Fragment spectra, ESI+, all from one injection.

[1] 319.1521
strong (>30%): 277.1292 [C13H17N4O3+ (CH2N2 lost)] 302.1245 [C14H16N5O3+ (NH3 lost)] 319.1516 [C14H19N6O3+ precursor]
medium (5-30%): 56.0497 [C3H6N+] 130.0649 [C9H8N+] 132.0442 [C8H6NO+] 146.0597 [C9H8NO+] 150.0550 [C8H8NO2+] 188.0706 [C11H10NO2+] 231.0763 [C12H11N2O3+ (C2H8N4 lost)] 233.1399 [C12H17N4O+ (C2H2N2O2 lost)] 259.1187 [C13H15N4O2+ (CH4N2O lost)] 260.1032 [C13H14N3O3+ (CH5N3 lost)] 285.0872
Call: Best ion formula, uncertain: C14H19N6O3+. This scan alone may not settle the call. Elutes at 3.3 min.

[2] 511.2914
strong (>30%): 84.0807 [C5H10N+] 112.1120 [C7H14N+] 511.2913 [C28H39N4O5+ precursor]
medium (5-30%): 58.0653 [C3H8N+] 70.0651 [C4H8N+] 72.0807 [C4H10N+] 74.0599 [C3H8NO+] 84.0443 [C4H6NO+] 86.0964 [C5H12N+] 110.0711 [C5H8N3+] 129.1019 [C6H13N2O+] 129.1384 [C7H17N2+] 267.0644 [C16H11O4+] 437.2049
Call: Best ion formula, uncertain: C28H39N4O5+. Another ion of the same compound would help confirm this. Elutes at 3.3 min.

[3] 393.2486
strong (>30%): 84.0807 [C5H10N+] 129.1021 [C6H13N2O+]
medium (5-30%): 70.0651 [C4H8N+] 72.0807 [C4H10N+] 86.0963 [C5H12N+] 228.1698 [C11H22N3O2+] 393.2496 [C20H33N4O4+ precursor]
weak (<5%): 56.0497 [C3H6N+] 101.1073 [C5H13N2+] 120.0807 [C8H10N+] 183.1495 [C10H19N2O+]
Call: [M+H]+ of C20H32N4O4; probably Val-Lys-Phe, CC(C)C(N)C(=O)NC(CCCCN)C(=O)NC(Cc1ccccc1)C(=O)O or a near isomer. Elutes at 3.3 min.
Possible structures for C20H32N4O4 [M+H]+ (probability): Val-Lys-Phe, CC(C)C(N)C(=O)NC(CCCCN)C(=O)NC(Cc1ccccc1)C(=O)O, p=0.72; none of these, p=0.28

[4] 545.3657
strong (>30%): 84.0807 [C5H10N+] 86.0963 [C5H12N+] 129.1021 [C6H13N2O+] 545.3683 [C25H49N6O7+ precursor]
medium (5-30%): 70.0651 [C4H8N+] 72.0807 [C4H10N+] 84.0443 [C4H6NO+] 110.0712 [C5H8N3+] 183.1490 [C10H19N2O+] 185.1648 [C10H21N2O+] 440.3232 [C22H42N5O4+]
weak (<5%): 56.0497 [C3H6N+] 101.1074 [C5H13N2+] 102.0549 [C4H8NO2+]
Call: C25H49N6O7+; most likely C25H48N6O7 as [M+H]+. No structure assigned. Likely class: Carboxylic acids and derivatives. Elutes at 3.3 min.
Possible structures for C25H48N6O7 [M+H]+ (probability): CCC(C)C(NC(=O)C(NC(=O)C(NC(=O)C(N)CCCCN)C(C)C)C(C)C)C(=O)NC(CO)C(=O)O (in silico), p=0.09; CC(C)CC(NC(=O)C(NC(=O)C(NC(=O)C(N)CCCCN)C(C)C)C(C)C)C(=O)NC(CO)C(=O)O (in silico), p=0.03; none of these, p=0.88

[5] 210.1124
strong (>30%): 96.0443 [C5H6NO+] 164.0606 210.1122 [C11H16NO3+ precursor]
medium (5-30%): 69.0699 [C5H9+] 73.0646 [C4H9O+] 162.0549 [C9H8NO2+ (C2H8O lost)] 163.0586
Call: Best ion formula, uncertain: C11H16NO3+. Elutes at 3.3 min.
Possible structures for C11H15NO3 [M+H]+ (probability): 2-(3-hydroxypyridin-1-ium-1-yl)-4-methylpentanoate, CC(C)CC(C(=O)[O-])[n+]1cccc(O)c1, p=0.14; none of these, p=0.86

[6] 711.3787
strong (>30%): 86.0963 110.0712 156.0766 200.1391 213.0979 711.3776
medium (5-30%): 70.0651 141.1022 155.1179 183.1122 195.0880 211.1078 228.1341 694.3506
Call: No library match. No confident formula. Losses from the precursor: NH3 to 694.3506. Small ions: 156.0766 C6H10N3O2+, 155.1179 C8H15N2O+, 141.1022 C7H13N2O+, 110.0712 C5H8N3+, 86.0963 C5H12N+, 70.0651 C4H8N+. Possible markers: 110.0712 (histidine immonium), 86.0963 (leucine or isoleucine immonium), 70.0651 (proline immonium). Elutes at 3.4 min.

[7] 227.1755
strong (>30%): 100.1120 [C6H14N+] 227.1753 [C12H23N2O2+ precursor]
medium (5-30%): 55.0545 [C4H7+] 83.0854 [C6H11+] 85.0646 [C5H9O+] 86.0963 [C5H12N+] 131.0852 [C10H11+ (C2H12N2O2 lost)] 149.0960 [C10H13O+ (C2H10N2O lost)] 181.1449 209.1165 209.1648 [C12H21N2O+ (H2O lost)]
weak (<5%): 125.0818 167.1064 [C10H15O2+ (C2H8N2 lost)] 191.1064
Call: Best ion formula, uncertain: C12H23N2O2+. Elutes at 3.4 min.

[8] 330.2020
strong (>30%): 70.0651 [C4H8N+] 132.0443 [C8H6NO+]
medium (5-30%): 74.0599 [C3H8NO+] 86.0963 [C5H12N+] 105.0572 [C7H7N+•] 116.0705 [C5H10NO2+] 137.0471 [C7H7NO2+•] 187.1441 [C9H19N2O2+] 215.1385 [C10H19N2O3+] 229.1546 [C11H21N2O3+] 244.1079
weak (<5%): 72.0807 [C4H10N+] 216.1126 [C12H14N3O+] 330.2008 [C15H28N3O5+ precursor]
Call: C15H28N3O5+; most likely C15H27N3O5 as [M+H]+. No structure assigned. Elutes at 3.4 min.
Possible structures for C15H27N3O5 [M+H]+ (probability): Thr-Leu-Pro, CC(C)CC(NC(=O)C(N)C(C)O)C(=O)N1CCCC1C(=O)O, p=0.09; Thr-Ile-Pro, CCC(C)C(NC(=O)C(N)C(C)O)C(=O)N1CCCC1C(=O)O, p=0.09; none of these, p=0.82

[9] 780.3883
strong (>30%): 70.0651 [C4H8N+] 72.0808 [C4H10N+] 74.0599 [C3H8NO+] 110.0712 [C5H8N3+] 437.2135 780.3869 [C34H54N9O12+ precursor]
medium (5-30%): 84.0808 [C5H10N+] 98.0599 [C5H8NO+] 126.0550 [C6H8NO2+] 167.0814 [C8H11N2O2+] 209.0914 [C10H13N2O3+] 227.1031 235.1188 [C11H15N4O2+] 243.1078
Call: Best ion formula, uncertain: C34H54N9O12+. Elutes at 3.4 min.
Possible structures for C34H53N9O12 [M+H]+ (probability): CC(=O)NC(C(=O)NC(C(=O)NC(C(=O)N1CCCC1C(=O)N1CCCC1C(=O)NC(Cc1cnc[nH]1)C(=O)NC(CO)C(=O)O)C(C)C)C(C)O)C(C)O (in silico), p=0.14; none of these, p=0.86

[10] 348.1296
strong (>30%): 132.0444 [C8H6NO+] 348.1294 [C15H18N5O5+ precursor]
medium (5-30%): 70.0650 [C4H8N+] 84.0807 [C5H10N+] 86.0963 [C5H12N+] 105.0572 [C7H7N+•] 137.0471 [C7H7NO2+•] 244.1078 [C13H14N3O2+] 330.1188 [C15H16N5O4+ (H2O lost)]
weak (<5%): 72.0808 [C4H10N+] 110.0710 [C5H8N3+] 120.0440 [C7H6NO+] 120.0806 [C8H10N+] 136.0615 [C5H6N5+]
Call: Best ion formula, uncertain: C15H18N5O5+. Another ion of the same compound would help confirm this. Elutes at 3.4 min.

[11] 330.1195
strong (>30%): 132.0443 [C8H6NO+]
medium (5-30%): 70.0651 [C4H8N+] 74.0599 [C3H8NO+] 86.0963 105.0572 [C7H7N+•] 116.0705 [C5H10NO2+] 137.0471 [C7H7NO2+•] 187.1440 229.1545 244.1077 [C13H14N3O2+ (C2H2N2O2 lost)] 330.1185 [C15H16N5O4+ precursor]
weak (<5%): 120.0445 [C7H6NO+] 120.0806 [C8H10N+]
Call: C15H16N5O4+; most likely C15H15N5O4 as [M+H]+. No structure assigned. Elutes at 3.4 min.

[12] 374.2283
strong (>30%): 86.0963 [C5H12N+]
medium (5-30%): 72.0807 [C4H10N+] 84.0807 [C5H10N+] 129.1022 [C6H13N2O+] 148.0604 [C5H10NO4+] 199.1803 [C11H23N2O+] 227.1751 [C12H23N2O2+] 261.1442 [C11H21N2O5+]
weak (<5%): 69.0699 [C5H9+]
Call: Tentatively Ile-Ile-Glu, CCC(C)C(N)C(=O)NC(C(=O)NC(CCC(=O)O)C(=O)O)C(C)CC or a related isomer (C17H31N3O6, [M+H]+). Elutes at 3.4 min.
Possible structures for C17H31N3O6 [M+H]+ (probability): Ile-Ile-Glu, CCC(C)C(N)C(=O)NC(C(=O)NC(CCC(=O)O)C(=O)O)C(C)CC, p=0.17; Leu-Leu-Glu, CC(C)CC(N)C(=O)NC(CC(C)C)C(=O)NC(CCC(=O)O)C(=O)O, p=0.10; Ile-Leu-Glu, CCC(C)C(N)C(=O)NC(CC(C)C)C(=O)NC(CCC(=O)O)C(=O)O, p=0.07; Leu-Ile-Glu, CCC(C)C(NC(=O)C(N)CC(C)C)C(=O)NC(CCC(=O)O)C(=O)O, p=0.05; none of these, p=0.61

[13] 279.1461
strong (>30%): 114.0661 [C4H8N3O+]
medium (5-30%): 78.0371 102.0372 120.0807 [C8H10N+] 149.0233 [C8H5O3+] 149.0742 166.0862 [C9H12NO2+] 261.1261 279.1450 [C13H19N4O3+ precursor]
Call: Best ion formula, uncertain: C13H19N4O3+. Elutes at 3.4 min.

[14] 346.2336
strong (>30%): 86.0963 [C5H12N+]
medium (5-30%): 70.0651 [C4H8N+] 72.0807 [C4H10N+] 199.1805 [C11H23N2O+] 227.1752 [C12H23N2O2+]
weak (<5%): 69.0699 [C5H9+] 328.2238 [C16H30N3O4+ (H2O lost)]
Call: Tentatively Leu-Leu-Thr, CC(C)CC(N)C(=O)NC(CC(C)C)C(=O)NC(C(=O)O)C(C)O or a related isomer (C16H31N3O5, [M+H]+). Elutes at 3.4 min.

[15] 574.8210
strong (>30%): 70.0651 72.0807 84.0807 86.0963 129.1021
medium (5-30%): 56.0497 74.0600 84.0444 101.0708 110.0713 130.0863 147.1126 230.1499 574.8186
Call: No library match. No confident formula. Small ions: 147.1126 C6H15N2O2+, 130.0863 C6H12NO2+, 129.1021 C6H13N2O+, 110.0713 C5H8N3+, 101.0708 C4H9N2O+, 86.0963 C5H12N+, 84.0807 C5H10N+, 84.0444 C4H6NO+, 74.0600 C3H8NO+, 72.0807 C4H10N+, 70.0651 C4H8N+, 56.0497 C3H6N+. Possible markers: 86.0963 (leucine or isoleucine immonium), 84.0807 (lysine or pipecolate immonium), 84.0444 (glutamate or glutamine fragment). Elutes at 3.4 min.

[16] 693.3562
strong (>30%): 70.0651 [C4H8N+] 72.0807 [C4H10N+] 74.0599 [C3H8NO+] 110.0711 [C5H8N3+] 156.0767 [C6H10N3O2+] 350.1814 693.3567 [C31H49N8O10+ precursor]
medium (5-30%): 84.0807 [C5H10N+] 86.0962 [C5H12N+] 126.0550 [C6H8NO2+] 129.1022 [C6H13N2O+] 227.1023 [C10H15N2O4+] 235.1183 253.1286
Call: C31H49N8O10+; most likely C31H48N8O10 as [M+H]+. No structure assigned. Elutes at 3.4 min.
Possible structures for C31H48N8O10 [M+H]+ (probability): CC(=O)NC(C(=O)NC(C(=O)NC(C(=O)N1CCCC1C(=O)N1CCCC1C(=O)NC(Cc1cnc[nH]1)C(=O)O)C(C)C)C(C)O)C(C)O (in silico), p=0.19; none of these, p=0.81

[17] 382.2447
strong (>30%): 110.0712 [C5H8N3+] 223.1550 [C11H19N4O+]
medium (5-30%): 83.0602 [C4H7N2+] 86.0963 [C5H12N+] 93.0447 [C5H5N2+] 95.0602 [C5H7N2+] 138.0660 [C6H8N3O+] 178.1338 [C10H16N3+] 251.1498 [C12H19N4O2+] 382.2439 [C18H32N5O4+ precursor]
weak (<5%): 70.0652 [C4H8N+]
Call: Tentatively CCC(C)C(N)C(=O)NC(Cc1cnc[nH]1)C(=O)NC(CC(C)C)C(=O)O or a related isomer (C18H31N5O4, [M+H]+). Elutes at 3.4 min.
Possible structures for C18H31N5O4 [M+H]+ (probability): CC(C)CC(N)C(=O)NC(Cc1cnc[nH]1)C(=O)NC(CC(C)C)C(=O)O, p=0.15; CCC(C)C(NC(=O)C(Cc1cnc[nH]1)NC(=O)C(N)CC(C)C)C(=O)O, p=0.09; CCC(C)C(N)C(=O)NC(Cc1cnc[nH]1)C(=O)NC(CC(C)C)C(=O)O, p=0.05; CCC(C)C(N)C(=O)NC(Cc1cnc[nH]1)C(=O)NC(C(=O)O)C(C)CC, p=0.04; none of these, p=0.67

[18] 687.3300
strong (>30%): 70.0651 [C4H8N+] 84.0807 [C5H10N+] 86.0963 [C5H12N+] 87.0552 [C3H7N2O+] 217.1179 [C9H17N2O4+]
medium (5-30%): 72.0807 [C4H10N+] 129.0660 [C5H9N2O2+] 129.1021 [C6H13N2O+] 169.1330 [C9H17N2O+] 358.1350 426.1973 443.2238 454.1909 [C18H32NO12+] 471.2199
Call: C28H47N8O12+; most likely C28H46N8O12 as [M+H]+. No structure assigned. Likely class: Polypeptides. Elutes at 3.5 min.

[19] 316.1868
strong (>30%): 86.0963 [C5H12N+] 116.0705 [C5H10NO2+]
medium (5-30%): 60.0445 [C2H6NO+] 69.0699 [C5H9+] 70.0651 [C4H8N+] 173.1284 [C8H17N2O2+] 199.1802 [C11H23N2O+] 203.1385 [C9H19N2O3+] 227.1751 [C12H23N2O2+ (C2H3NO3 lost)]
weak (<5%): 84.0807 [C5H10N+] 201.1234 [C9H17N2O3+]
Call: Tentatively Ser-Leu-Pro, CC(C)CC(NC(=O)C(N)CO)C(=O)N1CCCC1C(=O)O or a related isomer (C14H25N3O5, [M+H]+). Elutes at 3.5 min.
Possible structures for C14H25N3O5 [M+H]+ (probability): Ser-Ile-Pro, CCC(C)C(NC(=O)C(N)CO)C(=O)N1CCCC1C(=O)O, p=0.17; Ser-Leu-Pro, CC(C)CC(NC(=O)C(N)CO)C(=O)N1CCCC1C(=O)O, p=0.05; Ile-Ser-Pro, CCC(C)C(N)C(=O)NC(CO)C(=O)N1CCCC1C(=O)O, p=0.05; none of these, p=0.73

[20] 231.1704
strong (>30%): 72.0807 [C4H10N+] 86.0963 [C5H12N+]
medium (5-30%): 55.0544 [C4H7+] 100.0756 [C5H10NO+] 132.1017 [C6H14NO2+ (C5H9NO lost)] 158.0963 168.1380 [C10H18NO+ (CH5NO2 lost)] 214.1435 [C11H20NO3+ (NH3 lost)] 231.1700 [C11H23N2O3+ precursor]
weak (<5%): 56.0497 [C3H6N+]
Call: C11H23N2O3+; most likely C11H22N2O3 as [M+H]+. No structure assigned. Elutes at 3.5 min.
Possible structures for C11H22N2O3 [M+H]+ (probability): Valylleucine, CC(C)CC(NC(=O)C(N)C(C)C)C(=O)O, p=0.20; ValylIsoleucine, CCC(C)C(NC(=O)C(N)C(C)C)C(=O)O, p=0.08; 2-(5-aminopentanoylamino)-4-methylpentanoic acid, CC(C)CC(NC(=O)CCCCN)C(=O)O, p=0.05; none of these, p=0.67

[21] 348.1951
strong (>30%): 72.0807 [C4H10N+] 171.1490 [C9H19N2O+]
medium (5-30%): 55.0545 [C4H7+] 70.0651 [C4H8N+] 86.0963 [C5H12N+] 132.0444 [C8H6NO+] 150.0581 [C5H12NO2S+] 199.1440 [C10H19N2O2+] 330.1196
weak (<5%): 249.1270 [C10H21N2O3S+ (C5H9NO lost)]
Call: Tentatively Val-Val-Met, CSCCC(NC(=O)C(NC(=O)C(N)C(C)C)C(C)C)C(=O)O or a related isomer (C15H29N3O4S, [M+H]+). Elutes at 3.5 min.
Possible structures for C15H29N3O4S [M+H]+ (probability): Val-Val-Met, CSCCC(NC(=O)C(NC(=O)C(N)C(C)C)C(C)C)C(=O)O, p=0.54; none of these, p=0.46

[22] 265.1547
strong (>30%): 72.0807 [C4H10N+] 120.0807 [C8H10N+ phenylalanine immonium]
medium (5-30%): 55.0544 [C4H7+] 56.0497 [C3H6N+] 100.0756 [C5H10NO+] 103.0541 [C8H7+] 131.0490 [C9H7O+] 166.0861 [C9H12NO2+ (C5H9NO lost)] 202.1223 [C13H16NO+ (CH5NO2 lost)] 248.1277 [C14H18NO3+ (NH3 lost)] 265.1544 [C14H21N2O3+ precursor]
weak (<5%): 107.0490 [C7H7O+]
Call: Likely 2-(5-aminopentanoylamino)-3-phenylpropanoic acid, NCCCCC(=O)NC(Cc1ccccc1)C(=O)O (C14H20N2O3, [M+H]+). Elutes at 3.5 min.
Possible structures for C14H20N2O3 [M+H]+ (probability): 2-(5-aminopentanoylamino)-3-phenylpropanoic acid, NCCCCC(=O)NC(Cc1ccccc1)C(=O)O, p=0.73; none of these, p=0.27

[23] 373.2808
strong (>30%): 84.0807 [C5H10N+] 129.1022 [C6H13N2O+] 373.2802 [C18H37N4O4+ precursor]
medium (5-30%): 70.0651 [C4H8N+] 72.0807 [C4H10N+] 86.0963 [C5H12N+] 197.1648 [C11H21N2O+] 242.1860 [C12H24N3O2+]
weak (<5%): 101.1074 [C5H13N2+]
Call: Tentatively Leu-Lys-Leu, CC(C)CC(N)C(=O)NC(CCCCN)C(=O)NC(CC(C)C)C(=O)O or a related isomer (C18H36N4O4, [M+H]+). Likely class: Polypeptides. Elutes at 3.5 min.

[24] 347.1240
strong (>30%): 70.0651 [C4H8N+] 86.0963 [C5H12N+] 211.0863 [C13H11N2O+] 329.1129 [C17H17N2O5+ (H2O lost)] 347.1234 [C17H19N2O6+ precursor]
medium (5-30%): 72.0807 [C4H10N+] 193.0759 [C13H9N2+] 195.0916 [C13H11N2+] 199.1803 215.1388 239.0811 [C14H11N2O2+] 293.0908 [C17H13N2O3+ (3 H2O lost)] 301.1179 [C16H17N2O4+ (CH2O2 lost)] 311.1024 [C17H15N2O4+ (2 H2O lost)]
Call: C17H19N2O6+; most likely C17H18N2O6 as [M+H]+. No structure assigned. Elutes at 3.6 min.
Possible structures for C17H18N2O6 [M+H]+ (probability): O=C(O)c1cc2c([nH]c3ccccc32)c(C(O)CC(O)C(O)CO)n1 (in silico), p=0.18; none of these, p=0.82

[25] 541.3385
strong (>30%): 112.1120 [C7H14N+] 191.0702 [C11H11O3+] 541.3381 [C30H45N4O5+ precursor]
medium (5-30%): 70.0651 [C4H8N+] 72.0808 [C4H10N+] 84.0807 [C5H10N+] 86.0963 [C5H12N+] 107.0491 [C7H7O+] 129.1385 [C7H17N2+] 151.0754 [C9H11O2+] 155.1180 [C8H15N2O+] 163.0752 [C10H11O2+] 248.1273 [C14H18NO3+] 377.2533 [C20H33N4O3+]
Call: C30H45N4O5+; most likely C30H44N4O5 as [M+H]+. No structure assigned. Elutes at 3.6 min.

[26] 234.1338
strong (>30%): 104.0705 [C4H10NO2+]
medium (5-30%): 72.0443 [C3H6NO+] 85.0647 [C5H9O+] 86.0965 [C5H12N+] 87.0440 [C4H7O2+] 88.0393 [C3H6NO2+] 124.0753 [C7H10NO+] 202.1071 [C9H16NO4+ (CH4O lost)] 216.1228 [C10H18NO4+ (H2O lost)]
weak (<5%): 57.0701 [C4H9+] 59.0493 [C3H7O+] 67.0543 [C5H7+] 103.0753 [C5H11O2+] 130.0499 [C5H8NO3+]
Call: [M+H]+ of C10H19NO5; best candidate, uncertain: Methyl pantothenate, COC(=O)CCNC(=O)C(O)C(C)(C)CO. Elutes at 3.6 min.
Possible structures for C10H19NO5 [M+H]+ (probability): Methyl pantothenate, COC(=O)CCNC(=O)C(O)C(C)(C)CO, p=0.64; none of these, p=0.36

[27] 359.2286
strong (>30%): 72.0807 [C4H10N+] 83.0603 [C4H7N2+] 84.0443 [C4H6NO+] 86.0963 [C5H12N+] 118.0862 [C5H12NO2+] 132.1019 [C6H14NO2+] 196.1443 [C10H18N3O+] 341.2175 [C16H29N4O4+ (H2O lost)]
medium (5-30%): 101.0710 [C4H9N2O+] 129.0657 [C5H9N2O2+] 182.1286 [C9H16N3O+] 183.1127 [C9H15N2O2+] 197.1284 [C10H17N2O2+] 214.1548 [C10H20N3O2+]
Call: Tentatively Gln-Val-Leu, CC(C)CC(NC(=O)C(NC(=O)C(N)CCC(N)=O)C(C)C)C(=O)O or a related isomer (C16H30N4O5, [M+H]+). Elutes at 3.6 min.
Possible structures for C16H30N4O5 [M+H]+ (probability): Gln-Val-Leu, CC(C)CC(NC(=O)C(NC(=O)C(N)CCC(N)=O)C(C)C)C(=O)O, p=0.26; Gln-Val-Ile, CCC(C)C(NC(=O)C(NC(=O)C(N)CCC(N)=O)C(C)C)C(=O)O, p=0.07; none of these, p=0.67

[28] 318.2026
strong (>30%): 60.0445 [C2H6NO+] 72.0807 [C4H10N+] 86.0963 [C5H12N+] 159.1127 [C7H15N2O2+] 173.1284 [C8H17N2O2+] 187.1077 [C8H15N2O3+]
medium (5-30%): 70.0651 [C4H8N+] 84.0806 [C5H10N+] 87.0551 [C3H7N2O+] 114.0662 [C4H8N3O+] 114.0914 [C6H12NO+] 118.0683 187.1434 [C9H19N2O2+] 201.1231 [C9H17N2O3+]
Call: Tentatively Ser-Val-Leu, CC(C)CC(NC(=O)C(NC(=O)C(N)CO)C(C)C)C(=O)O or a related isomer (C14H27N3O5, [M+H]+). Elutes at 3.6 min.
Possible structures for C14H27N3O5 [M+H]+ (probability): Ser-Val-Ile, CCC(C)C(NC(=O)C(NC(=O)C(N)CO)C(C)C)C(=O)O, p=0.20; Ser-Val-Leu, CC(C)CC(NC(=O)C(NC(=O)C(N)CO)C(C)C)C(=O)O, p=0.15; Ser-Leu-Val, CC(C)CC(NC(=O)C(N)CO)C(=O)NC(C(=O)O)C(C)C, p=0.07; none of these, p=0.58

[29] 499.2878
strong (>30%): 70.0651 [C4H8N+] 72.0807 [C4H10N+] 83.0602 [C4H7N2+] 116.0707 [C5H10NO2+] 129.1023 [C6H13N2O+] 182.1287 [C9H16N3O+] 183.1128 [C9H15N2O2+] 384.2235 [C17H30N5O5+]
medium (5-30%): 84.0444 [C4H6NO+] 84.0807 [C5H10N+] 86.0964 [C5H12N+] 200.1392 [C9H18N3O2+] 267.1456 [C12H19N4O3+] 339.2022 [C16H27N4O4+]
Call: C22H39N6O7+; most likely C22H38N6O7 as [M+H]+. No structure assigned. Elutes at 3.6 min.
Possible structures for C22H38N6O7 [M+H]+ (probability): CC(C)C(NC(=O)C(N)CCC(N)=O)C(=O)NCC(=O)NC(C(=O)N1CCCC1C(=O)O)C(C)C (in silico), p=0.12; none of these, p=0.88

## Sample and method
Sample origin: Mus musculus
Acquired on: Q Exactive
Genotype: wild type
Extract: 70% methanol
Material: feces
Dataset: BAAT knockout mouse metabolome
Accession: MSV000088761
